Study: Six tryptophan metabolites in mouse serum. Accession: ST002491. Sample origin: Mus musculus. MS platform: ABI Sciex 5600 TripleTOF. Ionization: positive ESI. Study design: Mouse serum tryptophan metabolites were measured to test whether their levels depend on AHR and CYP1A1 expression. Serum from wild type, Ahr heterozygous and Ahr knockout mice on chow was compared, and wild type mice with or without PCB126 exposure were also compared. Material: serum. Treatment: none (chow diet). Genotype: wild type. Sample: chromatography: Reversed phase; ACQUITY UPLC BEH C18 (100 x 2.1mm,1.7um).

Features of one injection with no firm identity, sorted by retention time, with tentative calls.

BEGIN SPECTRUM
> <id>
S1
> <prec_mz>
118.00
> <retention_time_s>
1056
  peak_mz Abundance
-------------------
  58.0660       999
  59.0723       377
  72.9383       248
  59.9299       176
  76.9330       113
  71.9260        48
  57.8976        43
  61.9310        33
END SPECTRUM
Likely inorganic or metal-containing ion. A better scan would help confirm this.

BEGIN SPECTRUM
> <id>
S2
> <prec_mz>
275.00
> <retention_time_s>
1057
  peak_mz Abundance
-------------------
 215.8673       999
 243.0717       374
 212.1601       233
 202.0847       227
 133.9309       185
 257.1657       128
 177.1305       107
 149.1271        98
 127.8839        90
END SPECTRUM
Likely inorganic or metal-containing ion. A better scan would help confirm this.

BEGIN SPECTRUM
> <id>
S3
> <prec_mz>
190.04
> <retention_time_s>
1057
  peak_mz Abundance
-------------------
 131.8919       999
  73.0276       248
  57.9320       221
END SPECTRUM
Likely inorganic or metal-containing ion. A better scan would help confirm this.

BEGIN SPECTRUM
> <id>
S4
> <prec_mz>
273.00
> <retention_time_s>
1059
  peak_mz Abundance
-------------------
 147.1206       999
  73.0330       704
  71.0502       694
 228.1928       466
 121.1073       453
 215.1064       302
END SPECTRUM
Likely inorganic or metal-containing ion. A better scan would help confirm this.

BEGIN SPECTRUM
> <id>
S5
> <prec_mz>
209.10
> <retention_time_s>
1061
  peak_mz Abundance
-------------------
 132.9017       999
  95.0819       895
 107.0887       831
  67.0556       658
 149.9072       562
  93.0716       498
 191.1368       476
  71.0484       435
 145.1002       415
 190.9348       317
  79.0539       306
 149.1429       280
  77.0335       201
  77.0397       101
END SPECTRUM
Likely inorganic or metal-containing ion. A better scan would help confirm this.

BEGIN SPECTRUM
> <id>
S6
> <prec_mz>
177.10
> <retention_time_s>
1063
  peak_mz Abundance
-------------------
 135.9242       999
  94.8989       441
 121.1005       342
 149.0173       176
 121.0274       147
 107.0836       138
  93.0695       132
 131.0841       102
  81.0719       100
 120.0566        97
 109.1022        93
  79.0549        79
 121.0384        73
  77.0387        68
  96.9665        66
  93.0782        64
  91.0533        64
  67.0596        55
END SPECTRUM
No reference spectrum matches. Formula: undetermined. By mass alone: 93.0695 C7H9+.

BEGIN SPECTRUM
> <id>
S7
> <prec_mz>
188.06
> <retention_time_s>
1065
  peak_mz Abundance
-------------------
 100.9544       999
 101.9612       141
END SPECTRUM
Likely inorganic or metal-containing ion. A better scan would help confirm this.

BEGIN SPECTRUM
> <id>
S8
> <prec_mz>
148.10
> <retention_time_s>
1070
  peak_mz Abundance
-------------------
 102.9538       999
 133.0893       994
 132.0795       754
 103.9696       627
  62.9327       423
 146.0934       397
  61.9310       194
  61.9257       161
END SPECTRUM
Likely inorganic or metal-containing ion. A better scan would help confirm this.

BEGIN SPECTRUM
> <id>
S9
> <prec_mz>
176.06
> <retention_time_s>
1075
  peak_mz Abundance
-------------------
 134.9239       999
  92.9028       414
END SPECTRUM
Likely inorganic or metal-containing ion. A better scan would help confirm this.

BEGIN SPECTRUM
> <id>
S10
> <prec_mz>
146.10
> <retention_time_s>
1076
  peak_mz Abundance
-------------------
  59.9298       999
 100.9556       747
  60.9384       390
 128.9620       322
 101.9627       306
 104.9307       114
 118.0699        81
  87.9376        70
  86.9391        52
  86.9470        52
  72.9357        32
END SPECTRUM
Likely inorganic or metal-containing ion.

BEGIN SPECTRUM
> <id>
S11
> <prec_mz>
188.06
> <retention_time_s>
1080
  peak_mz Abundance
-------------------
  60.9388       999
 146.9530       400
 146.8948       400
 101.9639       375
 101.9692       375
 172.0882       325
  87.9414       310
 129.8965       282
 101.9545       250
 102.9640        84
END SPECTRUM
Likely inorganic or metal-containing ion. A better scan would help confirm this.

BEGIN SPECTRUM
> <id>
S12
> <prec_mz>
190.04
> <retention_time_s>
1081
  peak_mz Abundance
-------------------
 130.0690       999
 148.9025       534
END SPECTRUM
Likely inorganic or metal-containing ion. A better scan would help confirm this.

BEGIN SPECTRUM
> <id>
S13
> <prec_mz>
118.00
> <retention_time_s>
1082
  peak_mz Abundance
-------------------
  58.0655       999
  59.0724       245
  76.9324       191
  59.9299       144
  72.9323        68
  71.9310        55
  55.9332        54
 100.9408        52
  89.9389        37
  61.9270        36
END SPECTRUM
Likely inorganic or metal-containing ion. A better scan would help confirm this.

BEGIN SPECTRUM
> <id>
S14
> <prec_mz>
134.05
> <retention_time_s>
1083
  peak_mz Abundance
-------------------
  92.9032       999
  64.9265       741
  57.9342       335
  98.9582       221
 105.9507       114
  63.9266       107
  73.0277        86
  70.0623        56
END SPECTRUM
Likely inorganic or metal-containing ion.

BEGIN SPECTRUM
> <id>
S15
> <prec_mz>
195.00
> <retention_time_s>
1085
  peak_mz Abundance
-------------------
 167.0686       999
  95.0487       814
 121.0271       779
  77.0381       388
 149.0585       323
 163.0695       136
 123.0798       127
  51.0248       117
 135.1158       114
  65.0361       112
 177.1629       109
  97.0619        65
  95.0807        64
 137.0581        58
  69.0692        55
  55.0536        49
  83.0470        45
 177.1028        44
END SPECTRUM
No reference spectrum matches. Formula: undetermined.

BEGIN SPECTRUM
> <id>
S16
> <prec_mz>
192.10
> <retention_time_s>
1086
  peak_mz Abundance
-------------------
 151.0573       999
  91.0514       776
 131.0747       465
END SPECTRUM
Likely inorganic or metal-containing ion. A better scan would help confirm this.

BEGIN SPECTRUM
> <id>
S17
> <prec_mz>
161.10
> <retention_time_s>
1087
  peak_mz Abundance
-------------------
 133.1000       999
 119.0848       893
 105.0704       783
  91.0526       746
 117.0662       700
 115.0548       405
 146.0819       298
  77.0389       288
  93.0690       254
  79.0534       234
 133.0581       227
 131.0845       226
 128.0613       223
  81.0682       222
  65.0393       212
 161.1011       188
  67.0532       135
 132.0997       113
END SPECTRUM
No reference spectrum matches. Formula: undetermined.

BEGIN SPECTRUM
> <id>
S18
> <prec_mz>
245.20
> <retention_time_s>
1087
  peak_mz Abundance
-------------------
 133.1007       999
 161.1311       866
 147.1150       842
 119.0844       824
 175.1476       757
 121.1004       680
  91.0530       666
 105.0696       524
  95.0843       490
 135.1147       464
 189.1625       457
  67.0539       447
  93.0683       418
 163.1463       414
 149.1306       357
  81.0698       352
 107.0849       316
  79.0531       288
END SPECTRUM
Likely inorganic or metal-containing ion. A better scan would help confirm this.

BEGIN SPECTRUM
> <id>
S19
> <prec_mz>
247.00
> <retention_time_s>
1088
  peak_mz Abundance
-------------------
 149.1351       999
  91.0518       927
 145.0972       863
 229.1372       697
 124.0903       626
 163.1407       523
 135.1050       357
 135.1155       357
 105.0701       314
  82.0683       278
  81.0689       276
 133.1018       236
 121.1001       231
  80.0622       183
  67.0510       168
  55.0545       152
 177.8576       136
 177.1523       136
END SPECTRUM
Likely inorganic or metal-containing ion. A better scan would help confirm this.

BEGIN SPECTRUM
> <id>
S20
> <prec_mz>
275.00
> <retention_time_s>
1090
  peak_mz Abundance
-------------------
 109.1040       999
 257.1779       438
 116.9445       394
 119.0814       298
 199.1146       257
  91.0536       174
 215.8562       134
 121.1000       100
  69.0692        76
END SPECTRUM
Likely inorganic or metal-containing ion. A better scan would help confirm this.

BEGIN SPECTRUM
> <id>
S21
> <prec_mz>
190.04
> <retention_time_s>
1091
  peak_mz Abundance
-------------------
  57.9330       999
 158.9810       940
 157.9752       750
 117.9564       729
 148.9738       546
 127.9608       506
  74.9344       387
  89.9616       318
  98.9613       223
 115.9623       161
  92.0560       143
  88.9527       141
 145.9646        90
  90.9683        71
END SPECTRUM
Likely inorganic or metal-containing ion.

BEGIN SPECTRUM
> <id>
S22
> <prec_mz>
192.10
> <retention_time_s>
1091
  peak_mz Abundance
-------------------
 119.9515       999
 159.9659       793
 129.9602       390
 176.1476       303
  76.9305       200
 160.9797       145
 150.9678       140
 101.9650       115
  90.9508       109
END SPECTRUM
Likely inorganic or metal-containing ion. A better scan would help confirm this.

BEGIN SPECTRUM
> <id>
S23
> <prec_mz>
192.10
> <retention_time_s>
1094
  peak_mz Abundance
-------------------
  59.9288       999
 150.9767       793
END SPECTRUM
Likely inorganic or metal-containing ion. A better scan would help confirm this.

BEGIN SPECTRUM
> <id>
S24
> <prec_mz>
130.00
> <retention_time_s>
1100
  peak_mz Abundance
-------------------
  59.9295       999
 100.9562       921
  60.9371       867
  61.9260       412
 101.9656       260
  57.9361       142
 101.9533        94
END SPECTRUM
Likely inorganic or metal-containing ion.

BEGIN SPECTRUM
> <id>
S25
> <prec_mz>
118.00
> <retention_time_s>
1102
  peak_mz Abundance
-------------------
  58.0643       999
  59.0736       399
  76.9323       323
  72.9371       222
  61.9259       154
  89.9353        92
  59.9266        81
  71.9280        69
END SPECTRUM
Likely inorganic or metal-containing ion. A better scan would help confirm this.
